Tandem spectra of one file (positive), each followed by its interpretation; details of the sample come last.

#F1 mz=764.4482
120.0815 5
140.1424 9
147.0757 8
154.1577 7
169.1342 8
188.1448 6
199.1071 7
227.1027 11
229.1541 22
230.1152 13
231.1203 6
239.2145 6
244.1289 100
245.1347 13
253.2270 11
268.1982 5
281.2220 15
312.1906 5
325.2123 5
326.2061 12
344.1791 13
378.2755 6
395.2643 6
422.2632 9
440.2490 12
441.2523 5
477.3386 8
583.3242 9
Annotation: Small ions: 154.1577 C10H20N+, 140.1424 C9H18N+. Elutes at 469 s.

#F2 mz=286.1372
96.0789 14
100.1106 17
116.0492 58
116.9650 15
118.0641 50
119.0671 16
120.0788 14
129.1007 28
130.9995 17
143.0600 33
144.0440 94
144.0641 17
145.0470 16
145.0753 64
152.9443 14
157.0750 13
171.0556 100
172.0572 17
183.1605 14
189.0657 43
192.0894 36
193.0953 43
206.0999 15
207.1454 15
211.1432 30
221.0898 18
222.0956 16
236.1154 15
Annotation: Likely formula C15H21NO3 ([M+Na]+, ion C15H21NNaO3+). This ion alone may not settle the call. Elutes at 470 s.
Assigned peaks: 100.1106 = C6H14N+; 116.0492 = C8H6N+; 118.0641 = C8H8N+; 144.0440 = C9H6NO+

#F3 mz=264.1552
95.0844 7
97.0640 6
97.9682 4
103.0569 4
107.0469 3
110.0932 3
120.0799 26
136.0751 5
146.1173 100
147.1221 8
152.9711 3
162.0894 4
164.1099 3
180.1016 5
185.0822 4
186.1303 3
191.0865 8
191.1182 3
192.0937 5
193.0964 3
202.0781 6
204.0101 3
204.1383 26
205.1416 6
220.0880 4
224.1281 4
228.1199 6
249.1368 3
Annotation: Likely formula C15H21NO3 ([M+H]+, ion C15H22NO3+). Elutes at 471 s.
Assigned peaks: 95.0844 = C7H11+; 97.0640 = C6H9O+; 136.0751 = C8H10NO+; 146.1173 = C7H16NO2+; 180.1016 = C10H14NO2+ loss of C5H8O; 204.1383 = C13H18NO+ loss of C2H4O2

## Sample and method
Species: Photorhabdus or Xenorhabdus
Instrument: impact
Preparation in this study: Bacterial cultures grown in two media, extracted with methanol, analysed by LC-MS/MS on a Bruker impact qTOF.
Sample: extract: methanol; material: bacterial culture extract; method: Bruker impact qTOF LC-MS/MS
Title: PhotoXeno Thai screen
Tags: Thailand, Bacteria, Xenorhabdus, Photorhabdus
